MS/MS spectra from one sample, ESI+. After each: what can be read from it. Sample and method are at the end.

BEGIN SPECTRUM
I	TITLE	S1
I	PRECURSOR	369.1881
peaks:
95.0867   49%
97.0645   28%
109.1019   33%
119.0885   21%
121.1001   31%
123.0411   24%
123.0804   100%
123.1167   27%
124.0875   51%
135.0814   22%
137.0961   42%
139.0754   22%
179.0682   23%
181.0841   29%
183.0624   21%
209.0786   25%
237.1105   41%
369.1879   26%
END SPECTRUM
Ion formula probably C17H30NaO7+. Another ion of the same compound would help confirm this. tR 684 s.

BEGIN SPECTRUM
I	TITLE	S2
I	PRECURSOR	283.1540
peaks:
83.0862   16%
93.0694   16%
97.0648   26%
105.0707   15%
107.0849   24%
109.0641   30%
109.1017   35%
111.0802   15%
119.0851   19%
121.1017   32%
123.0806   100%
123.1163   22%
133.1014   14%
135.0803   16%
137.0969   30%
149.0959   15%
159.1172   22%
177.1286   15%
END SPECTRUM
Mass differences fit C6H10O4 to 137.0969. Likely artemisinin, CC1CCC2C(C)C(=O)OC3OC4(C)CCC1C32OO4 (C15H22O5, [M+H]+). tR 655 s.
Chance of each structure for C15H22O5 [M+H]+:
artemisinin, CC1CCC2C(C)C(=O)OC3OC4(C)CCC1C32OO4 (0.72)
CC1CCC2CC(=O)OC3(C)OC4(C)CCC1C23OO4 (0.05)
CC1CCC23OOC(C)(O2)C2OC3(C1)C(C)C(=O)C2C (0.04)
CC1COC2OC3(C)CCC4C(C)C(=O)CC1C24OO3 (0.03)
other (0.16)

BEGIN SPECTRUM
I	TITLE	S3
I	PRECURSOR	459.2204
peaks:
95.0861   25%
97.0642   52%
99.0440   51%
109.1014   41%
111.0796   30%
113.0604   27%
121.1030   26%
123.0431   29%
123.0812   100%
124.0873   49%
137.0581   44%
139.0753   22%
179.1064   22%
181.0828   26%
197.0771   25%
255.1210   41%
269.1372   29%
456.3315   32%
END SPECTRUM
Fragments with one fitting formula: 109.1014 C8H13+, 99.0440 C5H7O2+. tR 672 s.

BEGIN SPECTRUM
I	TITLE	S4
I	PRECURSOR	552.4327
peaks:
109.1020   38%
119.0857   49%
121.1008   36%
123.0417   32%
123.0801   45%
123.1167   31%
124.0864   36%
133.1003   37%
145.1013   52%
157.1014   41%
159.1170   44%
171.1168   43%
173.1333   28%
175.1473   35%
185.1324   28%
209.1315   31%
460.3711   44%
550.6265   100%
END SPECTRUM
Fragments with one fitting formula: 171.1168 C13H15+, 159.1170 C12H15+, 157.1014 C12H13+, 145.1013 C11H13+, 123.1167 C9H15+, 119.0857 C9H11+. tR 664 s.

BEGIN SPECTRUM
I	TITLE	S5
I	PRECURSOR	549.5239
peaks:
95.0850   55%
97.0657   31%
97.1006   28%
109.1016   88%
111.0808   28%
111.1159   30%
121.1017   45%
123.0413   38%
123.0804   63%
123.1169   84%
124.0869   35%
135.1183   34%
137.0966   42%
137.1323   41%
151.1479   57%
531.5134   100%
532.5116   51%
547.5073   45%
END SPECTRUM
Mass differences fit H2O to 531.5134. Fragments with one fitting formula: 151.1479 C11H19+, 137.1323 C10H17+, 137.0966 C9H13O+, 123.1169 C9H15+, 111.0808 C7H11O+, 109.1016 C8H13+. Formula candidates: C36H69O3+, score 0.96. tR 653 s.

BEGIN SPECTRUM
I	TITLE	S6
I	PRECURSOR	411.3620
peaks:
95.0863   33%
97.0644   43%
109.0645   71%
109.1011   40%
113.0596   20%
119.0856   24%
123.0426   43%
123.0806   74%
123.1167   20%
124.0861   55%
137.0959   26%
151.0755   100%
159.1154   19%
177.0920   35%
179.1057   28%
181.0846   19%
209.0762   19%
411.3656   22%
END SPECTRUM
Ion formula probably C29H47O+. This spectrum alone may not be enough to confirm it. tR 643 s.

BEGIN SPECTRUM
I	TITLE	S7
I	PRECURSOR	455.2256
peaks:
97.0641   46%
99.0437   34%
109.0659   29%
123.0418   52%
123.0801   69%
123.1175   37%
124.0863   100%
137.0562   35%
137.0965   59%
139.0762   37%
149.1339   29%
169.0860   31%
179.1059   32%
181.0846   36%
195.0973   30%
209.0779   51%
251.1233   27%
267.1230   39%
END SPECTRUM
Ion formula probably C21H36NaO9+. This spectrum alone may not be enough to confirm it. tR 645 s.

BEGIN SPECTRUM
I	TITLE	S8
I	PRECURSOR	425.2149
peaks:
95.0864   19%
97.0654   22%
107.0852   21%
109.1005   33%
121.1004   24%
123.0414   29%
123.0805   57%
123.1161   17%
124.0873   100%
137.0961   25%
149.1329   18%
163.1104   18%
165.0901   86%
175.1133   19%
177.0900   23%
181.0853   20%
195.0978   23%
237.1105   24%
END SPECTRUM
Ion formula probably C20H34NaO8+. This spectrum alone may not be enough to confirm it. tR 663 s.

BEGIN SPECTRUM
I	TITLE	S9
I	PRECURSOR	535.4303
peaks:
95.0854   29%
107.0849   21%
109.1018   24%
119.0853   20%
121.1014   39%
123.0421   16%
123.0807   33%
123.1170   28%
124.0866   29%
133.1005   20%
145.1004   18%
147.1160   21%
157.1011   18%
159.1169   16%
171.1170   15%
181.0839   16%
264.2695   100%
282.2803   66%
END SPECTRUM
Fragments with one fitting formula: 171.1170 C13H15+, 159.1169 C12H15+, 157.1011 C12H13+, 123.1170 C9H15+, 119.0853 C9H11+, 95.0854 C7H11+. tR 669 s.

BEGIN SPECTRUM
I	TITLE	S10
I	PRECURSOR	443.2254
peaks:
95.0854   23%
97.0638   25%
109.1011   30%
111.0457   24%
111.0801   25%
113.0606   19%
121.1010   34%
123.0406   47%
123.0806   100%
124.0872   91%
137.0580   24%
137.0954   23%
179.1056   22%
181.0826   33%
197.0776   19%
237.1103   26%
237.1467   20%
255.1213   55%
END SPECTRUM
Fragments with one fitting formula: 124.0872 C6H10N3+, 111.0801 C7H11O+, 109.1011 C8H13+, 95.0854 C7H11+. tR 670 s.

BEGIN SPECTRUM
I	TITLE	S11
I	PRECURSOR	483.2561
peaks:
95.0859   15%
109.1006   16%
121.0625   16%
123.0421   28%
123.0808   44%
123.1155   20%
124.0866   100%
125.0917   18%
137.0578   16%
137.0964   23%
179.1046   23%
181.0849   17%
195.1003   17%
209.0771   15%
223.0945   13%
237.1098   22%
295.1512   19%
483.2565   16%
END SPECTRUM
Fragments with one fitting formula: 137.0964 C9H13O+, 124.0866 C6H10N3+, 95.0859 C7H11+. tR 671 s.

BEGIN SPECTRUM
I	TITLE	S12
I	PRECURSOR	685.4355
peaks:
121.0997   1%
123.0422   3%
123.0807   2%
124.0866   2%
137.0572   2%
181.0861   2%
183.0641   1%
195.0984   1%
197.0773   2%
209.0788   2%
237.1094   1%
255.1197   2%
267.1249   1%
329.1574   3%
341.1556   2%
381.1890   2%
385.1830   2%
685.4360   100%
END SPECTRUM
Ion formula C42H63NaO4P+; adduct and structure open. Another ion of the same compound would help confirm this. tR 692 s.

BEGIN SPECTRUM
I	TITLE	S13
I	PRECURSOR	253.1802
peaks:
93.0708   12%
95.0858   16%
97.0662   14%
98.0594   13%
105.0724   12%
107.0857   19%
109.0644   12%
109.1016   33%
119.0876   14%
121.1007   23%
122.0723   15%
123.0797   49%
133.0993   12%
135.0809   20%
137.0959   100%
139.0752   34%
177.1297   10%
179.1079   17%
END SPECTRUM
C15H25O3+; most likely C15H24O3 as [M+H]+. No structure assigned. tR 679 s.

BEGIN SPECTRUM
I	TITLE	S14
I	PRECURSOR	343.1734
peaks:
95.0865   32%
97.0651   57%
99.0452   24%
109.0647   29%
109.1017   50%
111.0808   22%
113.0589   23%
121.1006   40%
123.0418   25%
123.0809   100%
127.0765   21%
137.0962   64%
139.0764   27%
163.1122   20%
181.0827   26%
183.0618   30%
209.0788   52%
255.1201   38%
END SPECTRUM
Fragments with one fitting formula: 163.1122 C11H15O+, 137.0962 C9H13O+, 111.0808 C7H11O+, 109.1017 C8H13+, 109.0647 C7H9O+, 97.0651 C6H9O+. tR 655 s.

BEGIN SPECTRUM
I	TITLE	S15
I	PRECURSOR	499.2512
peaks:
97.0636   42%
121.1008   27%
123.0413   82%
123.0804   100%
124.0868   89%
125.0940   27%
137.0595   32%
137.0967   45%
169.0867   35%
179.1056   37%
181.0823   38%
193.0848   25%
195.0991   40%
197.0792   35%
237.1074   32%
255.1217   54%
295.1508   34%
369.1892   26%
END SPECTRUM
Ion formula probably C23H40NaO10+. tR 646 s.

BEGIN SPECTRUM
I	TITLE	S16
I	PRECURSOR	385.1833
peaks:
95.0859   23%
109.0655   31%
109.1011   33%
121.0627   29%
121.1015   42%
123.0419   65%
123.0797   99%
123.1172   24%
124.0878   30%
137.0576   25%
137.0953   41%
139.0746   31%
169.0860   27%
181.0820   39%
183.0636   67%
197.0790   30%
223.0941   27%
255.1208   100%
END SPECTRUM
Fragments with one fitting formula: 123.1172 C9H15+, 109.1011 C8H13+, 95.0859 C7H11+. tR 663 s.

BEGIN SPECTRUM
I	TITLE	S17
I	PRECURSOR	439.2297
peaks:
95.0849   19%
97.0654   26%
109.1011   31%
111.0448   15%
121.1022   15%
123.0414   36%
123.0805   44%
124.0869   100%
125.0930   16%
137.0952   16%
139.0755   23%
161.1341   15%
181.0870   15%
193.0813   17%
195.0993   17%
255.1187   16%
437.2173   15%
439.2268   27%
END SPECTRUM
Fragments with one fitting formula: 139.0755 C8H11O2+, 124.0869 C6H10N3+, 109.1011 C8H13+. tR 680 s.

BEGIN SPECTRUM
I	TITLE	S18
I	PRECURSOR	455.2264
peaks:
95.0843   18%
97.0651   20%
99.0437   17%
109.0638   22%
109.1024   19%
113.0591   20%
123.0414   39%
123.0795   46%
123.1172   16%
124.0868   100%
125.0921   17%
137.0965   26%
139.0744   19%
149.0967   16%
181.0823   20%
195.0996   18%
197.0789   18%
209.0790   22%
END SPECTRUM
Fragments with one fitting formula: 149.0967 C10H13O+, 137.0965 C9H13O+, 124.0868 C6H10N3+, 123.1172 C9H15+, 99.0437 C5H7O2+, 97.0651 C6H9O+. tR 679 s.

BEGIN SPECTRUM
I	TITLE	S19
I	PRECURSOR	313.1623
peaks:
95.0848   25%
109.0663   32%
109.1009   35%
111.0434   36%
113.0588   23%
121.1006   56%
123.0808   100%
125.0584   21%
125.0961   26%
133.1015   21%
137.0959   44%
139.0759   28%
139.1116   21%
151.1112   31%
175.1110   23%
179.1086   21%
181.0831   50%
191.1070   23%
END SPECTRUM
Ion formula probably C14H26NaO6+. This spectrum alone may not be enough to confirm it. tR 671 s.

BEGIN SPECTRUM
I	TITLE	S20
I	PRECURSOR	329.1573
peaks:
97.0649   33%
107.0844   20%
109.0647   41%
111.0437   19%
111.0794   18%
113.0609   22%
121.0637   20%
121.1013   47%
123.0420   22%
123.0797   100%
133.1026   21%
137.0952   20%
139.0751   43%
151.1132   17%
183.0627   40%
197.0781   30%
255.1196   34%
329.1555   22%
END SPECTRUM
Ion formula probably C14H26NaO7+. This spectrum alone may not be enough to confirm it. tR 668 s.

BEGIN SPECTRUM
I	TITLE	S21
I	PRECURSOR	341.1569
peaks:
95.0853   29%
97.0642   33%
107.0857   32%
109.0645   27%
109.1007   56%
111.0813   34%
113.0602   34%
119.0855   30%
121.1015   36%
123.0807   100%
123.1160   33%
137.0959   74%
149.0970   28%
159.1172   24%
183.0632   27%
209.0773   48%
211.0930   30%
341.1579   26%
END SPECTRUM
Ion formula probably C15H26NaO7+. Another ion of the same compound would help confirm this. tR 654 s.

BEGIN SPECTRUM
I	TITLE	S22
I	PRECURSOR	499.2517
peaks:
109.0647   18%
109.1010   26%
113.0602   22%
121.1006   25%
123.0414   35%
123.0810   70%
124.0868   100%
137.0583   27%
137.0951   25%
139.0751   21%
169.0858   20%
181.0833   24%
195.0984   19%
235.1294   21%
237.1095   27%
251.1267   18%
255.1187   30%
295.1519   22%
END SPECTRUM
Ion formula probably C23H40NaO10+. tR 678 s.

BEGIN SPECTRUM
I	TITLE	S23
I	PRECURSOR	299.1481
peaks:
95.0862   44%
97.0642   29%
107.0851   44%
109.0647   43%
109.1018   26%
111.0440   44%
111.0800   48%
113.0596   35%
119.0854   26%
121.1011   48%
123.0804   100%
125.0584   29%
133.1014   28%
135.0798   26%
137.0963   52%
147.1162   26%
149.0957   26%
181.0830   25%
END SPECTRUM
Mass differences fit C6H10O5 to 137.0963, C6H12O6 to 119.0854. Ion formula probably C15H23O6+. tR 649 s.

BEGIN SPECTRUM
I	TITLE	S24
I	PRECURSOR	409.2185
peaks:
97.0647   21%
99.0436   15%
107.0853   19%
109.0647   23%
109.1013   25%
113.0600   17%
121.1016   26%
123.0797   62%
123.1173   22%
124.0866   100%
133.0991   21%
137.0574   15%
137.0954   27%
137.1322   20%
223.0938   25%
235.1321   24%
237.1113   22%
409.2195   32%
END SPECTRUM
Fragments with one fitting formula: 137.1322 C10H17+, 123.1173 C9H15+, 113.0600 C6H9O2+, 109.1013 C8H13+, 109.0647 C7H9O+, 107.0853 C8H11+, 97.0647 C6H9O+. tR 677 s.

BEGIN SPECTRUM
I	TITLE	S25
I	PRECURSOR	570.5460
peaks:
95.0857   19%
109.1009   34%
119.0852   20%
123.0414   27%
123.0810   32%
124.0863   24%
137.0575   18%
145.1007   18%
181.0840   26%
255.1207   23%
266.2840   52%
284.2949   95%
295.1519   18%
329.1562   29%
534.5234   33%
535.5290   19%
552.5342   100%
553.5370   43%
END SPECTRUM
Probably Cer 35:0;O3, C35H71NO4, as [M+H]+. tR 660 s.

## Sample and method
Study organism: Homo sapiens
MS platform: maXis
Run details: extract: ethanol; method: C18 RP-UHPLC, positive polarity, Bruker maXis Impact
Data set: CIAO C18-LC-MS/MS Positive Polarity
Accession: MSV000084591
